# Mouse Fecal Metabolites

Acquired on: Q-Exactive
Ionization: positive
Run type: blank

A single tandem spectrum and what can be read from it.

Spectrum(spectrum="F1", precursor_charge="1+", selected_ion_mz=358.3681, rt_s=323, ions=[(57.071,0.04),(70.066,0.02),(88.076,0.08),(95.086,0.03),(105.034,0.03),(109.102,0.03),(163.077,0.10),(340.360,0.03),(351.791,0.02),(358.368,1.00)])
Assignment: Ion formula probably C22H48NO2+. Confidence 0.79.
Possible structures for C22H44O2 [M+NH4]+ (probability): Butyl stearate, CCCCCCCCCCCCCCCCCC(=O)OCCCC 22%; dodecyl decanoate, CCCCCCCCCCCCOC(=O)CCCCCCCCC 6%; 11-methyldodecyl nonanoate, CCCCCCCCC(=O)OCCCCCCCCCCC(C)C 4%; tridecyl 7-methyloctanoate, CCCCCCCCCCCCCOC(=O)CCCCCC(C)C 4%; Decyl laurate, CCCCCCCCCCCC(=O)OCCCCCCCCCC 4%; none of these 60%
Peak formulas, by exact mass: 57.071 C4H9+; 70.066 C4H8N+; 88.076 C4H10NO+; 95.086 C7H11+; 109.102 C8H13+; 340.360 C22H46NO+; 358.368 precursor
